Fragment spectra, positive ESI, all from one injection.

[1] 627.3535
127.089,264; 155.084,694 [C12H11+]; 156.077,159 [C6H10N3O2+]; 176.095,105; 183.151,190; 192.038,105; 217.131,423; 229.157,647; 231.146,108 [C9H19N4O3+]; 232.143,108; 240.171,139 [C12H22N3O2+]; 245.125,183 [C9H17N4O4+]; 252.135,139 [C12H18N3O3+]; 270.148,132 [C17H20NO2+]; 286.092,122; 302.154,146 [C21H20NO+]; 337.226,474; 344.154,135; 365.215,291; 372.173,132 [C16H26N3O7+]; 383.226,999; 384.137,210; 384.240,284; 475.746,152; 484.285,200 [C27H38N3O5+]; 512.287,200 [C27H38N5O5+]; 531.303,129; 627.351,129 [precursor]
-> Likely formula C32H46N6O7 ([M+H]+, ion C32H47N6O7+). It comes off at 173 s.
Possible structures for C32H46N6O7 [M+H]+ (probability): Isoleucine, L-prolyl-phenylalanyl-prolylglycyl-prolyl-, CCC(C)C(NC(=O)C1CCCN1C(=O)CNC(=O)C1CCCN1C(=O)C(Cc1ccccc1)NC(=O)C1CCCN1)C(=O)O (0.38) | not listed (0.62)

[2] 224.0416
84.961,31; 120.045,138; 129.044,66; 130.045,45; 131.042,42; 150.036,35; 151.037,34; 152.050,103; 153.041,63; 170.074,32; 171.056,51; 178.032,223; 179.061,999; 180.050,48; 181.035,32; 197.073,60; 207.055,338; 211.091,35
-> Likely calcium adduct ion: CaC9H14NOS+. It comes off at 189 s.

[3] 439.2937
86.099,196; 104.053,117; 106.052,124; 116.070,134 [C5H10NO2+]; 120.067,100 [C4H10NO3+]; 126.056,241 [C6H8NO2+]; 136.074,141; 138.997,148; 146.073,100; 155.083,131 [C7H11N2O2+]; 157.026,103 [C5H5N2O4+]; 183.146,617; 190.135,110; 212.140,131 [C10H18N3O2+]; 216.115,176; 217.131,114; 226.158,200 [C16H20N+]; 229.155,999 [C11H21N2O3+]; 230.152,165; 233.134,127 [C18H17+]; 245.129,158; 260.133,110; 279.135,148 [C14H19N2O4+]; 280.129,103 [C13H18N3O4+]; 326.210,572; 327.212,148; 373.250,117; 420.150,134
-> Likely formula C22H38N4O5 ([M+H]+, ion C22H39N4O5+). Likely class: Polypeptides. This scan alone may not settle the call. It comes off at 171 s.

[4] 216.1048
77.036,52; 95.050,55 [C6H7O+]; 116.051,75 [C8H6N+]; 124.039,48 [C6H6NO2+ (loss of C7H8)]; 130.074,48; 144.045,69 [C9H6NO+ (loss of C4H8O)]; 145.048,62; 146.062,53; 154.061,68; 156.077,116; 157.090,50; 159.073,53; 160.068,93; 162.061,50; 166.067,57 [C12H8N+ (loss of CH6O2)]; 167.074,59; 170.060,249 [C11H8NO+ (loss of C2H6O)]; 171.069,105; 172.077,166 [C11H10NO+ (loss of C2H4O)]; 175.056,62; 182.097,94; 183.071,390; 184.074,169; 186.053,130 [C11H8NO2+ (loss of C2H6)]; 196.079,68; 198.093,999 [C13H12NO+ (loss of H2O)]; 199.097,207; 216.108,160
-> Best ion formula, uncertain: C13H14NO2+. This scan alone may not settle the call. It comes off at 171 s.

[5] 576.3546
70.063,86; 110.070,103 [C5H8N3+]; 116.069,191; 178.130,122 [C5H16N5O2+]; 183.152,247; 190.092,89 [C5H12N5O3+]; 199.098,83; 211.146,999; 212.146,117; 213.088,92; 223.157,608; 224.160,194; 227.101,172; 229.148,225; 235.114,86; 248.113,108; 251.151,524; 305.840,117; 310.146,100; 326.207,258; 331.211,128; 341.188,125; 343.154,89; 397.723,92; 401.189,94 [C19H25N6O4+]; 439.256,155; 482.262,108; 530.296,89 [C27H40N5O6+ (loss of CH6N2)]
-> Likely formula C28H45N7O6 ([M+H]+, ion C28H46N7O6+). Likely class: Polypeptides. This scan alone may not settle the call. It comes off at 169 s.
Possible structures for C28H45N7O6 [M+H]+ (probability): CC(C)CC(NC(=O)C1CCCN1C(=O)C(CC(C)C)NC(=O)C(N)Cc1cnc[nH]1)C(=O)N1CCCC1C(=O)O (0.30) | CCC(C)C(NC(=O)C1CCCN1C(=O)C(NC(=O)C(N)Cc1cnc[nH]1)C(C)CC)C(=O)N1CCCC1C(=O)O (in silico) (0.03) | CCC(C)C(NC(=O)C(N)Cc1cnc[nH]1)C(=O)N1CCCC1C(=O)NC(CC(C)C)C(=O)N1CCCC1C(=O)O (in silico) (0.03) | not listed (0.64)

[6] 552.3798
70.068,98; 136.077,37; 138.126,36; 166.116,43; 178.131,37; 183.147,360; 184.149,39; 211.144,315 [C11H19N2O2+]; 212.149,100; 224.180,37; 229.155,999 [C11H21N2O3+]; 245.129,33; 253.107,48; 276.057,37; 293.907,34; 295.154,37; 297.085,47; 302.149,34; 306.221,118; 324.227,111; 325.221,37; 335.229,34; 337.216,66 [C18H29N2O4+]; 342.236,92; 343.224,46; 440.291,50; 447.671,38; 451.984,39
-> Likely formula C28H49N5O6 ([M+H]+, ion C28H50N5O6+). It comes off at 179 s.
Possible structures for C28H49N5O6 [M+H]+ (probability): CC(C)CC(N)C(=O)N1CCCC1C(=O)NC(CC(C)C)C(=O)N1CCCC1C(=O)NC(CC(C)C)C(=O)O (0.15) | CCC(C)C(N)C(=O)N1CCCC1C(=O)NC(C(=O)N1CCCC1C(=O)NC(C(=O)O)C(C)CC)C(C)CC (in silico) (0.03) | not listed (0.82)

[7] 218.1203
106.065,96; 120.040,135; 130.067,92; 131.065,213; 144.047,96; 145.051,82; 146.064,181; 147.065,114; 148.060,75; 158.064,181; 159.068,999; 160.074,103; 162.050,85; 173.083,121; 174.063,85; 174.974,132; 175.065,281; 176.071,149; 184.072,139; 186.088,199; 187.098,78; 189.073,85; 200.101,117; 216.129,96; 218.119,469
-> Best ion formula, uncertain: C13H16NO2+. This scan alone may not settle the call. It comes off at 181 s.

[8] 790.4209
120.080,139 [C8H10N+]; 121.090,104; 127.089,173; 155.081,130 [C7H11N2O2+]; 211.148,104 [C16H19+]; 229.154,791 [C11H21N2O3+]; 233.118,182 [C14H17O3+]; 235.124,81 [C16H15N2+]; 252.140,98; 261.130,289; 263.154,92 [C18H19N2+]; 286.176,387; 287.183,81; 291.193,90; 320.093,95; 342.168,107; 383.232,999; 384.236,217; 387.193,113; 407.187,110; 408.200,170; 412.425,107; 456.182,92; 475.720,81; 507.185,92; 530.300,234; 645.226,130; 790.423,323
-> [M+H]+ of C41H55N7O9; probably CCC(C)C(NC(=O)C1CCCN1C(=O)CNC(=O)C1CCCN1C(=O)C(Cc1ccccc1)NC(=O)C1CCCN1C(=O)C(N)Cc1ccc(O)cc1)C(=O)O or a near isomer. It comes off at 175 s.
Possible structures for C41H55N7O9 [M+H]+ (probability): CCC(C)C(NC(=O)C1CCCN1C(=O)CNC(=O)C1CCCN1C(=O)C(Cc1ccccc1)NC(=O)C1CCCN1C(=O)C(N)Cc1ccc(O)cc1)C(=O)O (0.71) | not listed (0.29)

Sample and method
Organism or sample type: Pseudomonas aeruginosa
Acquired on: microTOF LC
Study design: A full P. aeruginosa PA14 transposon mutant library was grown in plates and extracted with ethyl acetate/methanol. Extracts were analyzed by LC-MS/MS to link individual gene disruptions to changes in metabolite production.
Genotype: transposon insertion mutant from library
Extract: ethyl acetate/methanol
Strain: PA14
Dataset: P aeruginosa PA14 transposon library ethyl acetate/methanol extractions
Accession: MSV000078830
